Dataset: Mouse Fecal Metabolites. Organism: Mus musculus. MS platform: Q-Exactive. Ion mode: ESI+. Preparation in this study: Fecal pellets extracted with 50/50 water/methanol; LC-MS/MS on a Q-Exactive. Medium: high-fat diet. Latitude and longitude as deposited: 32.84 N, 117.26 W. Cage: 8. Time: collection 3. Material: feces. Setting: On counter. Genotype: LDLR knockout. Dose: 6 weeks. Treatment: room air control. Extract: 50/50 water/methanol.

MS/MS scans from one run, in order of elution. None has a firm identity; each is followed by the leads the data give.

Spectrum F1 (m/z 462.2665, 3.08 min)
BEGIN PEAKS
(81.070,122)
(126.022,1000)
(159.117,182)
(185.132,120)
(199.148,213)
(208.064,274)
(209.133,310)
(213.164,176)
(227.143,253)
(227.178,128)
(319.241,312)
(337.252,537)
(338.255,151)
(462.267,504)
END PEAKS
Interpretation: Ion formula probably C26H40NO4S+.
Annotated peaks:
m/z 81.070 C6H9+
m/z 126.022 C2H8NO3S+
m/z 159.117 C12H15+
m/z 185.132 C14H17+
m/z 199.148 C15H19+
m/z 208.064 C7H14NO4S+
m/z 209.133 C16H17+
m/z 213.164 C16H21+
m/z 227.143 C16H19O+
m/z 227.178 C17H23+
m/z 319.241 C24H31+ (loss of C2H9NO4S)
m/z 337.252 C24H33O+ (loss of C2H7NO3S)
m/z 462.267 C26H40NO4S+ (precursor)

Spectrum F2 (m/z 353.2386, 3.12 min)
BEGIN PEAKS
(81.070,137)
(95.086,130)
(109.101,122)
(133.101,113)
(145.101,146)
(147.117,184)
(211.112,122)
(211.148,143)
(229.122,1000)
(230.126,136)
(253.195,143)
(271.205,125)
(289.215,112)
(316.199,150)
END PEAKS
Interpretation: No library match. Formula: undetermined. Low-mass fragments fit 147.117 C11H15+, 145.101 C11H13+, 133.101 C10H13+, 109.101 C8H13+, 95.086 C7H11+, 81.070 C6H9+.

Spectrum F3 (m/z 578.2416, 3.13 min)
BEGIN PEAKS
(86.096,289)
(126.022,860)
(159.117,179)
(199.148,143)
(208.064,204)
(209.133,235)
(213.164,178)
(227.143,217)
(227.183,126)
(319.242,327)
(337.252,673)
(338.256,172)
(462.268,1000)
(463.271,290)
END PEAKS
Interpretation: [M+H-H2O]+ of C26H45NO10S2; a weak lead is 3-Sulfocholyltaurine, CC(CCC(=O)NCCS(=O)(=O)O)C1CCC2C3C(O)CC4CC(OS(=O)(=O)O)CCC4(C)C3CC(O)C12C or something close to it. Class: Steroids and steroid derivatives.
Annotated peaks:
m/z 86.096 C5H12N+
m/z 126.022 C2H8NO3S+
m/z 159.117 C12H15+
m/z 199.148 C15H19+
m/z 208.064 C7H14NO4S+
m/z 209.133 C16H17+
m/z 213.164 C16H21+
m/z 227.143 C16H19O+
m/z 227.183 C14H27S+
m/z 319.242 C24H31+
m/z 337.252 C24H33O+
m/z 462.268 C22H40NO9+ (loss of C4H4S2)
Candidates, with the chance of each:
3-Sulfocholyltaurine, CC(CCC(=O)NCCS(=O)(=O)O)C1CCC2C3C(O)CC4CC(OS(=O)(=O)O)CCC4(C)C3CC(O)C12C as [M+H-H2O]+ (20%)
CC(CCC(=O)NCCS(=O)(=O)O)C1CCC2C3C(OS(=O)(=O)O)CC4CC(O)CCC4(C)C3CC(O)C12C as [M+H-H2O]+ (7%)
CC(CCC(=O)NCCS(=O)(=O)O)C1CCC2C3C(O)C=C4CC(OS(=O)(=O)O)CCC4(C)C3CCC12C as [M+H]+ (6%)
something else (67%)

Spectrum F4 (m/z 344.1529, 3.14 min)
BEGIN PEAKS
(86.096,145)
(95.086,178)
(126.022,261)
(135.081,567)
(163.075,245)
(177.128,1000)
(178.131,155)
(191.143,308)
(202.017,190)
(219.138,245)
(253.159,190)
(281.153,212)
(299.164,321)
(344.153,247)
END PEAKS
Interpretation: Ion C16H26NO5S+, likely [M+H]+ of C16H25NO5S; structure open.
Annotated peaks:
m/z 86.096 C5H12N+
m/z 95.086 C7H11+
m/z 126.022 C2H8NO3S+
m/z 135.081 C9H11O+
m/z 163.075 C10H11O2+ (loss of C6H15NO3S)
m/z 177.128 C12H17O+ (loss of C4H9NO4S)
m/z 191.143 C13H19O+ (loss of C3H7NO4S)
m/z 202.017 C7H8NO4S+ (loss of C9H18O)
m/z 219.138 C14H19O2+ (loss of C2H7NO3S)
m/z 344.153 C16H26NO5S+ (precursor)

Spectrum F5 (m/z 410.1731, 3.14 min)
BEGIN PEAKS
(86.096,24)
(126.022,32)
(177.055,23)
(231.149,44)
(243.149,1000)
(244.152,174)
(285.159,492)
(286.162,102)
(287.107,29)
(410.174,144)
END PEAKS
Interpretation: Ion formula probably C19H28N3O5S+.
Annotated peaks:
m/z 231.149 C14H19N2O+ (loss of C5H9NO4S)
m/z 243.149 C15H19N2O+ (loss of C4H9NO4S)
m/z 285.159 C17H21N2O2+ (loss of C2H7NO3S)
m/z 410.174 C19H28N3O5S+ (precursor)

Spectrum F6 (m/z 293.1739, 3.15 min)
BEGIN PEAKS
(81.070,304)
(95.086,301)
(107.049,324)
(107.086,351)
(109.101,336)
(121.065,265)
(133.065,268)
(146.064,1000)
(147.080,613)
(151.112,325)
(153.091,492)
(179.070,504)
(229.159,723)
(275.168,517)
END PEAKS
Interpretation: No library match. Formula: undetermined. Precursor loses CH2O2 + H2O to 229.159. Low-mass fragments fit 109.101 C8H13+, 107.086 C8H11+, 95.086 C7H11+, 81.070 C6H9+.

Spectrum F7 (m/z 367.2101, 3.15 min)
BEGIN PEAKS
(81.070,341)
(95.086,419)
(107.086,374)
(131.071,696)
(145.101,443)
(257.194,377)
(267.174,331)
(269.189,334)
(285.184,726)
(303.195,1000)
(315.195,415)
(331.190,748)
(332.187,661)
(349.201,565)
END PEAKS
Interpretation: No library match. Formula: undetermined. Precursor loses H2O to 349.201, 2 H2O to 331.190, CH2O2 + H2O to 303.195. Low-mass fragments fit 145.101 C11H13+, 107.086 C8H11+, 95.086 C7H11+, 81.070 C6H9+.

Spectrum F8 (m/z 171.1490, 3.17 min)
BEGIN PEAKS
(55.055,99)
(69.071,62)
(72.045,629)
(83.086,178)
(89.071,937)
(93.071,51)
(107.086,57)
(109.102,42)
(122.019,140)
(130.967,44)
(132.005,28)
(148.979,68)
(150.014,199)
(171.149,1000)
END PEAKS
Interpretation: Tentatively 3-Cyclohexyl-1,1-dimethylurea, CN(C)C(=O)NC1CCCCC1 (C9H18N2O, [M+H]+).
Annotated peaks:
m/z 55.055 C4H7+ (loss of C5H12N2O)
m/z 69.071 C5H9+ (loss of C4H10N2O)
m/z 72.045 C3H6NO+ (loss of C6H13N)
m/z 83.086 C6H11+ (loss of C3H8N2O)
m/z 89.071 C3H9N2O+ (loss of C6H10)
m/z 93.071 C7H9+ (loss of C2H10N2O)
m/z 107.086 C8H11+ (loss of CH8N2O)
m/z 109.102 C8H13+ (loss of CH6N2O)
m/z 171.149 C9H19N2O+ (precursor)
Candidates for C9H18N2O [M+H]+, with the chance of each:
3-Cyclohexyl-1,1-dimethylurea, CN(C)C(=O)NC1CCCCC1 (62%)
something else (38%)

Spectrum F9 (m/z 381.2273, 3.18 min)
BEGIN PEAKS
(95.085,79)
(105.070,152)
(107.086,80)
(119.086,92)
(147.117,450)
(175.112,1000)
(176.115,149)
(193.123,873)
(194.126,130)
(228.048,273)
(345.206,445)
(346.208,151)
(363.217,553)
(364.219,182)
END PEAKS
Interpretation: Ion C21H33O6+, likely [M+H]+ of C21H32O6; structure open.
Annotated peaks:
m/z 95.085 C7H11+
m/z 105.070 C8H9+
m/z 107.086 C8H11+
m/z 119.086 C9H11+
m/z 147.117 C11H15+
m/z 175.112 C12H15O+
m/z 193.123 C12H17O2+ (loss of C9H16O4)
m/z 345.206 C21H29O4+ (loss of 2 H2O)
m/z 363.217 C21H31O5+ (loss of H2O)

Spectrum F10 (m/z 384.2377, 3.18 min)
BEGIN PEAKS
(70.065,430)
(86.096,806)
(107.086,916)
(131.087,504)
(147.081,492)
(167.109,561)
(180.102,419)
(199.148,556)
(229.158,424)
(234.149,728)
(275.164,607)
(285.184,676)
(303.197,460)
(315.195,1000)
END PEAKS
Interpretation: Ion formula C20H34NO6+; adduct and structure open.
Annotated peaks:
m/z 107.086 C8H11+
m/z 147.081 C10H11O+
m/z 180.102 C10H14NO2+
m/z 199.148 C15H19+ (loss of C5H15NO6)
m/z 234.149 C14H20NO2+ (loss of C6H14O4)
m/z 275.164 C17H23O3+ (loss of C3H11NO3)
m/z 285.184 C19H25O2+ (loss of CH9NO4)
m/z 303.197 C19H27O3+ (loss of CH7NO3)

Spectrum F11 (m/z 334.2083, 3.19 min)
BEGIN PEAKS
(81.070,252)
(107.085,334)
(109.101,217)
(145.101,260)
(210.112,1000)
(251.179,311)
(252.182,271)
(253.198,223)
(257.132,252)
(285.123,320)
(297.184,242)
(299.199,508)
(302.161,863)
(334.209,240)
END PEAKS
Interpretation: Ion formula C20H29O4+; adduct and structure open. The selected precursor is its M+1 isotope peak.

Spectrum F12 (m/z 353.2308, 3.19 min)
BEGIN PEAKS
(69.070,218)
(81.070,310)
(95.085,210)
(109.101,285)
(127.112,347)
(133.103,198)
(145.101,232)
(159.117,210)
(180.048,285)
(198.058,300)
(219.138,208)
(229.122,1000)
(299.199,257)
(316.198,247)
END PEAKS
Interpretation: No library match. Formula: undetermined. Precursor loses 3 H2O to 299.199. Low-mass fragments fit 159.117 C12H15+, 145.101 C11H13+, 109.101 C8H13+, 95.085 C7H11+, 81.070 C6H9+, 69.070 C5H9+.

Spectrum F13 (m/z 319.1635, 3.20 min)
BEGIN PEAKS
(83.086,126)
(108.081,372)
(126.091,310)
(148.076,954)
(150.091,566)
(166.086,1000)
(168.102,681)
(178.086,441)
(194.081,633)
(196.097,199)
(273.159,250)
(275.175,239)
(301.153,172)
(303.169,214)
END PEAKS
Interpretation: Ion C17H23N2O4+, likely [M+H]+ of C17H22N2O4; structure open.
Annotated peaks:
m/z 83.086 C6H11+
m/z 108.081 C7H10N+
m/z 126.091 C7H12NO+ (loss of C10H11NO3)
m/z 148.076 C9H10NO+ (loss of C8H13NO3)
m/z 150.091 C9H12NO+ (loss of C8H11NO3)
m/z 166.086 C9H12NO2+ (loss of C8H11NO2)
m/z 168.102 C9H14NO2+ (loss of C8H9NO2)
m/z 178.086 C10H12NO2+ (loss of C7H11NO2)
m/z 194.081 C10H12NO3+ (loss of C7H11NO)
m/z 196.097 C10H14NO3+ (loss of C7H9NO)
m/z 273.159 C16H21N2O2+ (loss of CH2O2)
m/z 275.175 C16H23N2O2+ (loss of CO2)
m/z 301.153 C17H21N2O3+ (loss of H2O)

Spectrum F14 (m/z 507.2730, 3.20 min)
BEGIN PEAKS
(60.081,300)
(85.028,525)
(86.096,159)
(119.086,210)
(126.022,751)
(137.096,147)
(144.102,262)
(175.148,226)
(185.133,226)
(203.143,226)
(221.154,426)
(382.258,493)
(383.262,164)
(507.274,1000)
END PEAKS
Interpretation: Ion C23H43N2O8S+, likely [M+H]+ of C23H42N2O8S; structure open.
Annotated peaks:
m/z 60.081 C3H10N+
m/z 85.028 C4H5O2+
m/z 86.096 C5H12N+
m/z 119.086 C9H11+
m/z 126.022 C2H8NO3S+
m/z 137.096 C9H13O+
m/z 144.102 C7H14NO2+
m/z 175.148 C13H19+
m/z 185.133 C14H17+
m/z 203.143 C14H19O+
m/z 221.154 C14H21O2+
m/z 382.258 C21H36NO5+ (loss of C2H7NO3S)
m/z 507.274 C23H43N2O8S+ (precursor)
Candidates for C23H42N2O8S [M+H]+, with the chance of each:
C[N+](C)(C)CC(CC(=O)[O-])OC(=O)CCCCCCCC=CCCCC(=O)NCCS(=O)(=O)O (in silico) (11%)
something else (89%)

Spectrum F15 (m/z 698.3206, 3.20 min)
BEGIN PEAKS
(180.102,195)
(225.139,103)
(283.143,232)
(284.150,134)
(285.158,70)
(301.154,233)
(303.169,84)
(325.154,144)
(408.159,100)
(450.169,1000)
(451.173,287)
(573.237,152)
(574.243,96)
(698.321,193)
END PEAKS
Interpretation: Ion C35H48N5O8S+, likely [M+H]+ of C35H47N5O8S; structure open. Class: Tetrapyrroles and derivatives.
Annotated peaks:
m/z 180.102 C10H14NO2+
m/z 408.159 C19H26N3O5S+
m/z 450.169 C21H28N3O6S+
m/z 573.237 C28H37N4O7S+ (loss of C7H11NO)
m/z 574.243 C33H36NO8+ (loss of C2H12N4S)
m/z 698.321 C35H48N5O8S+ (precursor)

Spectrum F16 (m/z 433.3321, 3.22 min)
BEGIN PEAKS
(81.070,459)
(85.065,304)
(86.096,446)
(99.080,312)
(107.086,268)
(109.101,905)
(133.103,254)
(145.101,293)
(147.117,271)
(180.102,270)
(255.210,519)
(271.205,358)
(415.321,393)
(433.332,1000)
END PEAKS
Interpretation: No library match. Formula: undetermined. Precursor loses H2O to 415.321. Low-mass fragments fit 147.117 C11H15+, 145.101 C11H13+, 109.101 C8H13+, 107.086 C8H11+, 86.096 C5H12N+, 81.070 C6H9+. Often a marker: 86.096 (leucine or isoleucine immonium); isomers are possible.

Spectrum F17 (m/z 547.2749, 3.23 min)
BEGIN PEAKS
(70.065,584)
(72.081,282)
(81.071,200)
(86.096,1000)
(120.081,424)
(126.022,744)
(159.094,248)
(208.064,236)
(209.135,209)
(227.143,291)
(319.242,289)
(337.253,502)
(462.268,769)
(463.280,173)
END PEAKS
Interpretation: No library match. Formula: undetermined. Low-mass fragments fit 120.081 C8H10N+, 86.096 C5H12N+, 81.071 C6H9+, 72.081 C4H10N+, 70.065 C4H8N+. Often a marker: 120.081 (phenylalanine immonium), 86.096 (leucine or isoleucine immonium), 70.065 (proline immonium); isomers are possible.

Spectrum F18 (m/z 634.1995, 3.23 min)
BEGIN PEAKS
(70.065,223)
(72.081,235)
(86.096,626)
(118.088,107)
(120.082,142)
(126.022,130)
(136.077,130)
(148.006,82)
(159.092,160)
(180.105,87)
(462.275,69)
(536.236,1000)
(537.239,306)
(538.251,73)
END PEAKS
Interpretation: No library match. Formula: undetermined. Low-mass fragments fit 159.092 C10H11N2+, 86.096 C5H12N+, 72.081 C4H10N+, 70.065 C4H8N+. Often a marker: 159.092 (tryptophan immonium), 86.096 (leucine or isoleucine immonium), 70.065 (proline immonium); isomers are possible.

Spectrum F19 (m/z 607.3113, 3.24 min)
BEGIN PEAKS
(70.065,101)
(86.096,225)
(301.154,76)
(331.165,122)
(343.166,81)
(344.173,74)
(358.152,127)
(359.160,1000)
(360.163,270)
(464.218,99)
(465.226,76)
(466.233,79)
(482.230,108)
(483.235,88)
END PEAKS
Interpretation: Ion C33H43N4O7+, likely [M+H]+ of C33H42N4O7; structure open. Class: Tetrapyrroles and derivatives.
Annotated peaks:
m/z 70.065 C4H8N+
m/z 86.096 C5H12N+
m/z 301.154 C17H21N2O3+
m/z 331.165 C18H23N2O4+
m/z 343.166 C19H23N2O4+
m/z 358.152 C19H22N2O5+•
m/z 359.160 C19H23N2O5+
m/z 464.218 C26H30N3O5+ (loss of C7H13NO2)
m/z 465.226 C28H33O6+ (loss of C5H10N4O)
m/z 466.233 C26H32N3O5+ (loss of C7H11NO2)
m/z 483.235 C28H35O7+ (loss of C5H8N4)

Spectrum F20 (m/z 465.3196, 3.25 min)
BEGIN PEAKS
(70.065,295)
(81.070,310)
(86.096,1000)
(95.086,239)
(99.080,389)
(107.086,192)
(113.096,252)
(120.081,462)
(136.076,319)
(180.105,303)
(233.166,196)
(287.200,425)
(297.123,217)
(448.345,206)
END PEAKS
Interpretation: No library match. Formula: undetermined. Low-mass fragments fit 120.081 C8H10N+, 107.086 C8H11+, 95.086 C7H11+, 86.096 C5H12N+, 81.070 C6H9+, 70.065 C4H8N+. Often a marker: 120.081 (phenylalanine immonium), 86.096 (leucine or isoleucine immonium), 70.065 (proline immonium); isomers are possible.

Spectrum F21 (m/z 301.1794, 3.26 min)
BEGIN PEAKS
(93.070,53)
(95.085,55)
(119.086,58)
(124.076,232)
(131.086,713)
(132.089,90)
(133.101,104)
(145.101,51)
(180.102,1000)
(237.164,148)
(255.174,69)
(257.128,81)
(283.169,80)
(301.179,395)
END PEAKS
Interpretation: Ion formula C19H25O3+; adduct and structure open.

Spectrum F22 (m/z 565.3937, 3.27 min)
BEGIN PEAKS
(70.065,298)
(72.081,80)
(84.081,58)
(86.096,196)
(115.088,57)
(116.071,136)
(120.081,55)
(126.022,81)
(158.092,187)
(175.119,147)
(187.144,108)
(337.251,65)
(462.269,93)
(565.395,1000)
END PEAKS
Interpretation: Likely Arg-CA, CC(CCC(=O)NC(CCCNC(=N)N)C(=O)O)C1CCC2C3C(O)CC4CC(O)CCC4(C)C3CC(O)C12C or a close isomer (C30H52N4O6, [M+H]+). Class: Steroids and steroid derivatives. This scan alone may not settle the call.
Annotated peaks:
m/z 70.065 C4H8N+
m/z 72.081 C4H10N+
m/z 84.081 C5H10N+
m/z 86.096 C5H12N+
m/z 116.071 C5H10NO2+
m/z 120.081 C8H10N+
m/z 158.092 C6H12N3O2+
m/z 175.119 C6H15N4O2+
m/z 187.144 C9H19N2O2+
m/z 462.269 C25H38N2O6+•
m/z 565.395 C30H53N4O6+ (precursor)

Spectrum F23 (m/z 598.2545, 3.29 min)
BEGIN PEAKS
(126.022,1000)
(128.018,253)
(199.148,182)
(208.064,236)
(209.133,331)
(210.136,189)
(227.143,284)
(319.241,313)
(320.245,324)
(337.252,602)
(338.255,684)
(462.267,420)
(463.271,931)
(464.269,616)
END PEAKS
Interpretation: Ion formula probably C26H46NO10S2+. The selected precursor is its M+2 isotope peak.

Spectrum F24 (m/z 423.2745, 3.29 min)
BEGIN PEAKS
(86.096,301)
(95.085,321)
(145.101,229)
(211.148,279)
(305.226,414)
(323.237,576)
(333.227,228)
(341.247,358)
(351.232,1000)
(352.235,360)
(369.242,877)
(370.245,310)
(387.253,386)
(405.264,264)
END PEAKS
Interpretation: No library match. Candidate ion formulas, none certain: C25H35N4O2+ (score 0.17, explains 90%). Precursor loses H2O to 405.264, 2 H2O to 387.253, 3 H2O to 369.242. Low-mass fragments fit 145.101 C11H13+, 95.085 C7H11+, 86.096 C5H12N+. Often a marker: 86.096 (leucine or isoleucine immonium); isomers are possible.

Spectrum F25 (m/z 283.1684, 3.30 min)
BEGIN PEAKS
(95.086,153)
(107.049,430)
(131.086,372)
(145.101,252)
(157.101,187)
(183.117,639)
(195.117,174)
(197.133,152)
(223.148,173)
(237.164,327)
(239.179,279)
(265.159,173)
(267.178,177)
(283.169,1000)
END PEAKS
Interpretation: Ion formula probably C19H23O2+.
Annotated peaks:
m/z 95.086 C7H11+ (loss of C12H12O2)
m/z 107.049 C7H7O+ (loss of C12H16O)
m/z 131.086 C10H11+ (loss of C9H12O2)
m/z 145.101 C11H13+ (loss of C8H10O2)
m/z 157.101 C12H13+ (loss of C7H10O2)
m/z 183.117 C14H15+ (loss of C5H8O2)
m/z 195.117 C15H15+ (loss of C4H8O2)
m/z 197.133 C15H17+ (loss of C4H6O2)
m/z 223.148 C17H19+ (loss of C2H4O2)
m/z 237.164 C18H21+ (loss of CH2O2)
m/z 239.179 C18H23+ (loss of CO2)
m/z 265.159 C19H21O+ (loss of H2O)
m/z 283.169 C19H23O2+ (precursor)

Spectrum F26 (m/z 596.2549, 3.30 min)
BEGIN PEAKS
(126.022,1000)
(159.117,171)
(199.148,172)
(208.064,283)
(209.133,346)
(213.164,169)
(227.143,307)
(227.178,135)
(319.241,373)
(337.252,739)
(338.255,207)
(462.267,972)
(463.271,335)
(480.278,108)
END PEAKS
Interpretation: [M+H]+ of C26H45NO10S2; a weak lead is 3-Sulfocholyltaurine, CC(CCC(=O)NCCS(=O)(=O)O)C1CCC2C3C(O)CC4CC(OS(=O)(=O)O)CCC4(C)C3CC(O)C12C or something close to it.
Annotated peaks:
m/z 126.022 C2H8NO3S+
m/z 159.117 C12H15+
m/z 199.148 C15H19+
m/z 208.064 C7H14NO4S+
m/z 209.133 C16H17+
m/z 213.164 C16H21+
m/z 227.143 C16H19O+
m/z 227.178 C17H23+
m/z 319.241 C24H31+
m/z 337.252 C24H33O+
m/z 462.267 C22H40NO9+ (loss of C4H6OS2)
m/z 480.278 C22H42NO10+ (loss of C4H4S2)
Candidates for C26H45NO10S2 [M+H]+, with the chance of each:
3-Sulfocholyltaurine, CC(CCC(=O)NCCS(=O)(=O)O)C1CCC2C3C(O)CC4CC(OS(=O)(=O)O)CCC4(C)C3CC(O)C12C (40%)
CC(CCC(=O)NCCS(=O)(=O)O)C1CCC2C3C(OS(=O)(=O)O)CC4CC(O)CCC4(C)C3CC(O)C12C (13%)
CC(CCC(=O)NCCS(=O)(=O)O)C1CCC2C3C(OS(=O)(=O)O)C(O)C4CC(O)CCC4(C)C3CCC12C (6%)
something else (41%)

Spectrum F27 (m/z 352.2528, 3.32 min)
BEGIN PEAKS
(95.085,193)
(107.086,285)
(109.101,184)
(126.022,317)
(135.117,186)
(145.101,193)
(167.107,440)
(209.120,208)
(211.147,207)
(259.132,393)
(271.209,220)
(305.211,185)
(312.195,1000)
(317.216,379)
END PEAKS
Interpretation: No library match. Formula: undetermined. Precursor loses H2O + NH3 to 317.216. Low-mass fragments fit 145.101 C11H13+, 135.117 C10H15+, 109.101 C8H13+, 107.086 C8H11+, 95.085 C7H11+.

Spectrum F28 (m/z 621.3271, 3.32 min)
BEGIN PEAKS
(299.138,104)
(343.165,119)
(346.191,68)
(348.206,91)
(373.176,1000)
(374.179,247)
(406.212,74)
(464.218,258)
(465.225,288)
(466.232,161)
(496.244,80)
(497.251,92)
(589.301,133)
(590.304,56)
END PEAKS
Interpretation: Ion formula probably C34H45N4O7+.
Annotated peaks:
m/z 299.138 C17H19N2O3+
m/z 343.165 C19H23N2O4+
m/z 346.191 C22H24N3O+
m/z 348.206 C22H26N3O+
m/z 373.176 C20H25N2O5+
m/z 406.212 C24H28N3O3+
m/z 464.218 C26H30N3O5+ (loss of C8H15NO2)
m/z 465.225 C28H33O6+ (loss of C6H12N4O)
m/z 466.232 C26H32N3O5+ (loss of C8H13NO2)
m/z 496.244 C27H34N3O6+ (loss of C7H11NO)
m/z 497.251 C29H37O7+ (loss of C5H8N4)
m/z 589.301 C33H41N4O6+ (loss of CH4O)

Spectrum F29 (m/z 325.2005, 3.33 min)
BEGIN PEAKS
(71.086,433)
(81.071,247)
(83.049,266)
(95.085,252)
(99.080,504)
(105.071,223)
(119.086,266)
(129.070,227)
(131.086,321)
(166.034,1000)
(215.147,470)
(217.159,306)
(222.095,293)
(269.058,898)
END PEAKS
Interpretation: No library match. Formula: undetermined. Low-mass fragments fit 131.086 C10H11+, 129.070 C10H9+, 119.086 C9H11+, 105.071 C8H9+, 95.085 C7H11+, 81.071 C6H9+, 71.086 C5H11+.
